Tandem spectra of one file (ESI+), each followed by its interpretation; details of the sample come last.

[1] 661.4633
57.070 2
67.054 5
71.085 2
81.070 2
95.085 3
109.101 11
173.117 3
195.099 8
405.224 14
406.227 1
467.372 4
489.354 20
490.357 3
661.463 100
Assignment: Tentative composition C37H66NaO8+. Eluted at 9.9 min.
Assigned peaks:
- 57.070: C4H9+
- 67.054: C5H7+
- 71.085: C5H11+
- 81.070: C6H9+
- 95.085: C7H11+
- 109.101: C8H13+
- 173.117: C9H17O3+
- 195.099: C9H16NaO3+
- 405.224: C21H34NaO6+
- 467.372: C28H51O5+ (loss of C9H15NaO3)
- 489.354: C28H50NaO5+ (loss of C9H16O3)
- 661.463: C37H66NaO8+ (precursor)

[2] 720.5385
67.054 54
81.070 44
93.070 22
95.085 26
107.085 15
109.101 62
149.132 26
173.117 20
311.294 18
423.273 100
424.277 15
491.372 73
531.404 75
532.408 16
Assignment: C42H74NO8+; most likely C42H70O8 as [M+NH4]+. No structure assigned. Confidence 0.76. Eluted at 9.9 min.
Assigned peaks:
- 67.054: C5H7+
- 81.070: C6H9+
- 93.070: C7H9+
- 95.085: C7H11+
- 107.085: C8H11+
- 109.101: C8H13+
- 149.132: C11H17+
- 173.117: C9H17O3+
- 311.294: C20H39O2+
- 423.273: C24H39O6+
- 491.372: C30H51O5+
- 531.404: C33H55O5+ (loss of C9H19NO3)

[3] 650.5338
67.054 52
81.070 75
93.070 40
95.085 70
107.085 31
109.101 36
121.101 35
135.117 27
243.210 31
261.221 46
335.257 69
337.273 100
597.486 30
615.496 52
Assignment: Tentative composition C39H72NO6+. Eluted at 9.9 min.
Assigned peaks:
- 67.054: C5H7+
- 81.070: C6H9+
- 93.070: C7H9+
- 95.085: C7H11+
- 107.085: C8H11+
- 109.101: C8H13+
- 135.117: C10H15+
- 243.210: C18H27+
- 261.221: C18H29O+
- 335.257: C21H35O3+
- 337.273: C21H37O3+
- 597.486: C39H65O4+ (loss of 2 H2O + NH3)
- 615.496: C39H67O5+ (loss of H2O + NH3)

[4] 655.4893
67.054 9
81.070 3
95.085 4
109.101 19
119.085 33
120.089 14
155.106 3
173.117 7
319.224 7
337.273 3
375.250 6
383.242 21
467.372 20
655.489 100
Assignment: Tentative composition C39H68NaO6+. Eluted at 9.9 min.
Assigned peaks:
- 67.054: C5H7+
- 81.070: C6H9+
- 95.085: C7H11+
- 109.101: C8H13+
- 119.085: C9H11+
- 155.106: C9H15O2+
- 173.117: C9H17O3+
- 319.224: C18H32NaO3+
- 337.273: C21H37O3+
- 375.250: C21H36NaO4+
- 383.242: C21H35O6+
- 467.372: C28H51O5+ (loss of C11H17NaO)
- 655.489: C39H68NaO6+ (precursor)

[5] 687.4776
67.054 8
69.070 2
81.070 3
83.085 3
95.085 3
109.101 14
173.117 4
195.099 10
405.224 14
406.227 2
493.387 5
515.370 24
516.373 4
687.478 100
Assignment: Tentative composition C39H68NaO8+. Eluted at 9.9 min.
Assigned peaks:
- 67.054: C5H7+
- 69.070: C5H9+
- 81.070: C6H9+
- 83.085: C6H11+
- 95.085: C7H11+
- 109.101: C8H13+
- 173.117: C9H17O3+
- 195.099: C9H16NaO3+
- 405.224: C21H34NaO6+
- 515.370: C30H52NaO5+ (loss of C9H16O3)
- 687.478: C39H68NaO8+ (precursor)

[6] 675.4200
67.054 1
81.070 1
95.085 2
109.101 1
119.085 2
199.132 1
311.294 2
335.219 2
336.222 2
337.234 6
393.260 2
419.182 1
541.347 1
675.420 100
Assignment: By mass alone: 119.085 C9H11+, 109.101 C8H13+, 95.085 C7H11+, 81.070 C6H9+, 67.054 C5H7+. Eluted at 9.9 min.

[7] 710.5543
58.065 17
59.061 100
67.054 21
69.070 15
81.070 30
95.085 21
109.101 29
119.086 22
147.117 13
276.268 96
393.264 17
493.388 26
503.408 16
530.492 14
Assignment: Tentative composition C41H76NO8+. A better scan would help confirm this. Confidence 0.83. Eluted at 9.9 min.
Assigned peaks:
- 58.065: C3H8N+
- 67.054: C5H7+
- 69.070: C5H9+
- 81.070: C6H9+
- 95.085: C7H11+
- 109.101: C8H13+
- 119.086: C9H11+
- 147.117: C11H15+
- 276.268: C19H34N+
- 393.264: C23H37O5+
- 493.388: C30H53O5+
- 503.408: C32H55O4+
- 530.492: C35H64NO2+ (loss of C6H12O6)

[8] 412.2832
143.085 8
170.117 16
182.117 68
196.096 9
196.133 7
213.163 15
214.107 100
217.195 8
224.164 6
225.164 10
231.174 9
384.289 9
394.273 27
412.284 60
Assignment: Composition C26H38NO3+; not identified further. Class: Prenol lipids. Confidence 0.99. Eluted at 9.9 min.
Assigned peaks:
- 143.085: C11H11+
- 170.117: C9H16NO2+
- 182.117: C10H16NO2+
- 196.096: C10H14NO3+
- 196.133: C11H18NO2+
- 213.163: C16H21+ (loss of C10H17NO3)
- 217.195: C16H25+ (loss of C10H13NO3)
- 224.164: C13H22NO2+ (loss of C13H16O)
- 225.164: C17H21+ (loss of C9H17NO3)
- 231.174: C16H23O+ (loss of C10H15NO2)
- 384.289: C25H38NO2+ (loss of CO)
- 394.273: C26H36NO2+ (loss of H2O)
- 412.284: C26H38NO3+ (precursor)

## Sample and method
Species: Alternaria
MS platform: Q Exactive
Time: 3 weeks
Material: fungal culture extract
Method: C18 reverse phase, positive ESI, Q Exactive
Extract: ethyl acetate
Project: Chemical and Genetic Fungal Diversity
